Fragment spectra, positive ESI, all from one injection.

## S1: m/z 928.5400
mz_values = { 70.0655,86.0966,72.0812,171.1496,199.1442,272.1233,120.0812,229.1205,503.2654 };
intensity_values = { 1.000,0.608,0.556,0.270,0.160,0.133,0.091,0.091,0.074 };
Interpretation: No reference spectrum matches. Formula: undetermined. By mass alone: 171.1496 C9H19N2O+, 120.0812 C8H10N+, 86.0966 C5H12N+, 72.0812 C4H10N+, 70.0655 C4H8N+. Retention time: 3.5 min.

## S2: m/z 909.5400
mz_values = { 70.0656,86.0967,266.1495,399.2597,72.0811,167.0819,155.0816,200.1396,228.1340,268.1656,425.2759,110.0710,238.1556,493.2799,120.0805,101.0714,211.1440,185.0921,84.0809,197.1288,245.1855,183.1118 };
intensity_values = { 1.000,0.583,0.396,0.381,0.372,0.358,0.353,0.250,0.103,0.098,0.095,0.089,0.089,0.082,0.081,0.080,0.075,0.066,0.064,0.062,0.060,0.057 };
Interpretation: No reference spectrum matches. Formula: undetermined. By mass alone: 167.0819 C8H11N2O2+, 155.0816 C7H11N2O2+, 120.0805 C8H10N+, 110.0710 C5H8N3+, 101.0714 C4H9N2O+, 86.0967 C5H12N+, 72.0811 C4H10N+, 70.0656 C4H8N+. Retention time: 3.8 min.

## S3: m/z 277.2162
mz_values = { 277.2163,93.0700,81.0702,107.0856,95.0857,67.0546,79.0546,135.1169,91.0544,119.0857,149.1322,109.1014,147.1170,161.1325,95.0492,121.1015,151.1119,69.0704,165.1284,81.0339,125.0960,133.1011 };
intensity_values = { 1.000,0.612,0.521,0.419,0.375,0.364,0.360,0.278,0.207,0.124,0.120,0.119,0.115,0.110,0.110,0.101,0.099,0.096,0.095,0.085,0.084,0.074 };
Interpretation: Tentatively the lipid FA 18:3;O (C18H30O3, [M+H-H2O]+). Retention time: 7.5 min.

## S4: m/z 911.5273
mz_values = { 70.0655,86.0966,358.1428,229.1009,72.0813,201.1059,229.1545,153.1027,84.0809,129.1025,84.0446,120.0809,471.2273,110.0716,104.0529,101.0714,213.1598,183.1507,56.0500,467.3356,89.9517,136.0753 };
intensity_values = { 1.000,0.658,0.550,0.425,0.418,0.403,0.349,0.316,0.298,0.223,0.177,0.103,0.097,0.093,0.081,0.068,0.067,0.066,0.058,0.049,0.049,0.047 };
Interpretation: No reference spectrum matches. Formula: undetermined. By mass alone: 153.1027 C8H13N2O+, 120.0809 C8H10N+, 110.0716 C5H8N3+, 86.0966 C5H12N+, 84.0809 C5H10N+, 84.0446 C4H6NO+, 72.0813 C4H10N+, 70.0655 C4H8N+. Retention time: 4.0 min.

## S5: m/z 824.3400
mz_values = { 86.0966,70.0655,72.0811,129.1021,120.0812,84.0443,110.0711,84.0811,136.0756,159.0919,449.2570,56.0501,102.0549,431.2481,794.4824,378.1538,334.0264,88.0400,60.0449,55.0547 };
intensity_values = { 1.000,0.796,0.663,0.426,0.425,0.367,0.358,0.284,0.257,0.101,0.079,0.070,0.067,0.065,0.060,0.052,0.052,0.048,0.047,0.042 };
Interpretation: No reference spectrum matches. Formula: undetermined. By mass alone: 136.0756 C8H10NO+, 120.0812 C8H10N+, 110.0711 C5H8N3+, 86.0966 C5H12N+, 84.0811 C5H10N+, 84.0443 C4H6NO+, 72.0811 C4H10N+, 70.0655 C4H8N+. Retention time: 5.0 min.

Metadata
Organism or sample type: Mus musculus
Acquired on: Q Exactive
Extract: methanol-water (1:1)
Material: jejunum
Method: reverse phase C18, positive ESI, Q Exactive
Study: ABX 3D Mouse Plates 1-16
